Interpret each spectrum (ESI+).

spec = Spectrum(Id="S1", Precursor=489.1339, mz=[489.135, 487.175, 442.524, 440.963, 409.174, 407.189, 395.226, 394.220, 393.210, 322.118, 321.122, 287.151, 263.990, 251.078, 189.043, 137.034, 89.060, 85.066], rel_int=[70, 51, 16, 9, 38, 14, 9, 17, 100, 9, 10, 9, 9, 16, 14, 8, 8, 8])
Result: By mass alone: 89.060 C4H9O2+. Formula: undetermined. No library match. Elutes at 132 s.

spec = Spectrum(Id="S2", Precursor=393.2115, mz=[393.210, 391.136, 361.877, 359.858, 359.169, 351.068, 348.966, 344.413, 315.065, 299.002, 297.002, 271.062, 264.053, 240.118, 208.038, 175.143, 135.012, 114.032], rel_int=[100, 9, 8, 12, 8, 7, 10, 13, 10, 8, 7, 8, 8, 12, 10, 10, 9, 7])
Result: Ion formula C17H30N4NaO5+; adduct and structure open. This ion alone may not settle the call. Elutes at 132 s.

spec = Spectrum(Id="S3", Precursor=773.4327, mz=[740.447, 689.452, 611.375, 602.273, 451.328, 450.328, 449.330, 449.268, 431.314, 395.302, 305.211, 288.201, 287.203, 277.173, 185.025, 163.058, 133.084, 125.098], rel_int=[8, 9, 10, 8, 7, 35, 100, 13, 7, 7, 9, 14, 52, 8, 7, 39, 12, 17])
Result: Formula: undetermined. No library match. Elutes at 269 s.

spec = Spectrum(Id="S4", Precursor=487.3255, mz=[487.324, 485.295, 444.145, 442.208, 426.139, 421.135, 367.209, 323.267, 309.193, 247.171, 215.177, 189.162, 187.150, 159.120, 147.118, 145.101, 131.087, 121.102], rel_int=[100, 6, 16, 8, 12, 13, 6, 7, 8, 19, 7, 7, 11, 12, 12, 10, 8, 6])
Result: By mass alone: 121.102 C9H13+. Formula: undetermined. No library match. Elutes at 315 s.

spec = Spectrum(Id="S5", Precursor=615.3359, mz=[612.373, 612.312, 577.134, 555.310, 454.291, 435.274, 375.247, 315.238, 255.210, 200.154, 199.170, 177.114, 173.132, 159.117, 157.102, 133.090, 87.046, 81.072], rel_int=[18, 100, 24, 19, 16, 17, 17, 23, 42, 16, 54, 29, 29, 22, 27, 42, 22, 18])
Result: Best ion formula, uncertain: C31H51O12+. A better scan would help confirm this. Elutes at 359 s.

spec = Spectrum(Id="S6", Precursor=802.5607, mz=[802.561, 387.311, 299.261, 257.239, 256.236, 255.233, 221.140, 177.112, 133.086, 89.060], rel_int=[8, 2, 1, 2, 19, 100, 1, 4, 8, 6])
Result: By mass alone: 89.060 C4H9O2+. Formula: undetermined. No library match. Elutes at 405 s.

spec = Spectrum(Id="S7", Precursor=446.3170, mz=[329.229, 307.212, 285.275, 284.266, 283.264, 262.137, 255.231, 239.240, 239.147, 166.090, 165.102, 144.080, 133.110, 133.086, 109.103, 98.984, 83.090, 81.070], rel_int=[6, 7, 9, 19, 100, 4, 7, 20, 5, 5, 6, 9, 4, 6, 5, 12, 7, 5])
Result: By mass alone: 165.102 C9H13N2O+, 81.070 C6H9+. Formula: undetermined. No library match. Elutes at 440 s.

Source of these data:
Organism or sample type: Homo sapiens
MS platform: maXis
Study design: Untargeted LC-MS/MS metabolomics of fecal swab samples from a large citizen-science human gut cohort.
Clinical group: healthy
Material: feces
Extract: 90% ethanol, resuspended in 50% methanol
Title: AmericanGut3K dataset
Accession: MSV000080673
